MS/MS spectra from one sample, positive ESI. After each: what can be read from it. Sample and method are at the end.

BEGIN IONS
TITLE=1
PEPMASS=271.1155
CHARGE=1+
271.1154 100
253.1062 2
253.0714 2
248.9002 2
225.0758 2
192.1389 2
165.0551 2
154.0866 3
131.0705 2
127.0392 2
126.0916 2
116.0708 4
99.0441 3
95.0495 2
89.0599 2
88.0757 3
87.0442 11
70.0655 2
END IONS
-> Neutral losses: H2O to 253.1062. By mass alone: 154.0866 C8H12NO2+, 131.0705 C6H11O3+, 126.0916 C7H12NO+, 116.0708 C5H10NO2+, 99.0441 C5H7O2+, 95.0495 C6H7O+, 89.0599 C4H9O2+, 88.0757 C4H10NO+, 87.0442 C4H7O2+, 70.0655 C4H8N+. Often a marker: 89.0599 (polyethylene glycol unit), 70.0655 (proline immonium); isomers are possible. No formula scored well. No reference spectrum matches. Eluted at 64 s.

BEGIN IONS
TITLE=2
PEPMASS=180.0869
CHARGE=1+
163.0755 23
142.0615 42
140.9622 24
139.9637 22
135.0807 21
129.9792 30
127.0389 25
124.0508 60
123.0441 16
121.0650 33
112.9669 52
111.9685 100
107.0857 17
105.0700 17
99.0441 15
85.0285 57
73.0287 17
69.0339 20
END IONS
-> Ion C6H14NO5+, likely [M+NH4]+ of C6H10O5; structure open. Some main peaks are unassigned, so the spectrum may be mixed. Eluted at 64 s.

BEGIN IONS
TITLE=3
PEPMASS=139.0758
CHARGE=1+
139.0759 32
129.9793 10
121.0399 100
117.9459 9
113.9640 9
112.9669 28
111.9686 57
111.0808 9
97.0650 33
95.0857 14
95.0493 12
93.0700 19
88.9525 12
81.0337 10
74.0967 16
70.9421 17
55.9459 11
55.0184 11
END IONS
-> The ion is C8H11O2+. This scan alone may not settle the call. Some main peaks are unassigned, so the spectrum may be mixed. Eluted at 64 s.

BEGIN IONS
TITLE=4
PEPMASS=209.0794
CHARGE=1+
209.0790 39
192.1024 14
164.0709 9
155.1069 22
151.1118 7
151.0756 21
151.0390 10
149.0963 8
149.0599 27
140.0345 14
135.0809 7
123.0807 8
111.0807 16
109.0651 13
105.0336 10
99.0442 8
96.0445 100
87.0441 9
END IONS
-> Tentative composition C9H14NaO4+. Another ion of the same compound would help confirm this. Eluted at 65 s.

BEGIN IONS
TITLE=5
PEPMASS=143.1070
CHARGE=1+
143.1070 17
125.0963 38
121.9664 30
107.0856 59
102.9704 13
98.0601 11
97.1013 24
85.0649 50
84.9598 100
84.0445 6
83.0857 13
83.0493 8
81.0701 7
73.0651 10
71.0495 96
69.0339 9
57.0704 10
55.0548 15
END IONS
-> Ion C8H15O2+, likely [M+H]+ of C8H14O2; structure open. Eluted at 66 s.
Fragment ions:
  55.0548: C4H7+ (loss of C4H8O2)
  57.0704: C4H9+ (loss of C4H6O2)
  69.0339: C4H5O+ (loss of C4H10O)
  71.0495: C4H7O+ (loss of C4H8O)
  73.0651: C4H9O+ (loss of C4H6O)
  81.0701: C6H9+ (loss of C2H6O2)
  83.0493: C5H7O+ (loss of C3H8O)
  83.0857: C6H11+ (loss of C2H4O2)
  85.0649: C5H9O+ (loss of C3H6O)
  97.1013: C7H13+ (loss of CH2O2)
  107.0856: C8H11+ (loss of 2 H2O)
  125.0963: C8H13O+ (loss of H2O)
  143.1070: C8H15O2+ precursor

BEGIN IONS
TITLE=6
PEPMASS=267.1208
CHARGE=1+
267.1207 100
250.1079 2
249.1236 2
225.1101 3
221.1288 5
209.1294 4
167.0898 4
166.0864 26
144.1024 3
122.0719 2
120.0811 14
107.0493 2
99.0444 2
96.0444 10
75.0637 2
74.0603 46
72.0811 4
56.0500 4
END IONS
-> By mass alone: 144.1024 C7H14NO2+, 120.0811 C8H10N+, 96.0444 C5H6NO+, 74.0603 C3H8NO+, 72.0811 C4H10N+, 56.0500 C3H6N+. Often a marker: 120.0811 (phenylalanine immonium); isomers are possible. No formula scored well. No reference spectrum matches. Eluted at 67 s.

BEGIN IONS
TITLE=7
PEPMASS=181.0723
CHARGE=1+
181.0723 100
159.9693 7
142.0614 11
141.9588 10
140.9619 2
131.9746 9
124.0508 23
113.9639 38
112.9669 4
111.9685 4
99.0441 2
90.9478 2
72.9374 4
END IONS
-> The ion is C7H9N4O2+. Eluted at 67 s.

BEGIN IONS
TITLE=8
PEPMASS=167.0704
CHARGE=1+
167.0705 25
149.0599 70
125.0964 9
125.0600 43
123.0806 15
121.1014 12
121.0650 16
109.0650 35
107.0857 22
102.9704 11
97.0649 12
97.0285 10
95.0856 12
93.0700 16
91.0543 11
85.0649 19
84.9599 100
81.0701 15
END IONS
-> Ion C9H11O3+, likely [M+H]+ of C9H10O3; structure open. Eluted at 69 s.
Structure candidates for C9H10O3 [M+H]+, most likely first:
  3-phenyllactic acid, O=C(O)C(O)Cc1ccccc1: 6%
  3-[5-(hydroxymethyl)furan-2-yl]-2-methylprop-2-enal, CC(C=O)=Cc1ccc(CO)o1: 4%
  other: 90%
Fragment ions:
  81.0701: C6H9+ (loss of C3H2O3)
  85.0649: C5H9O+ (loss of C4H2O2)
  91.0543: C7H7+ (loss of C2H4O3)
  93.0700: C7H9+ (loss of C2H2O3)
  95.0856: C7H11+ (loss of C2O3)
  97.0285: C5H5O2+ (loss of C4H6O)
  97.0649: C6H9O+ (loss of C3H2O2)
  109.0650: C7H9O+ (loss of C2H2O2)
  121.0650: C8H9O+ (loss of CH2O2)
  123.0806: C8H11O+ (loss of CO2)
  125.0600: C7H9O2+ (loss of C2H2O)
  149.0599: C9H9O2+ (loss of H2O)
  167.0705: C9H11O3+ precursor

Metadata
Sample origin: Homo sapiens
Mass spectrometer: Q Exactive
Study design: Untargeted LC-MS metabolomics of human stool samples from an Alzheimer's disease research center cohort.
Material: stool
Study: U19 Stanford ADRC Samples
Tags: metabolomics, stool samples
Accession: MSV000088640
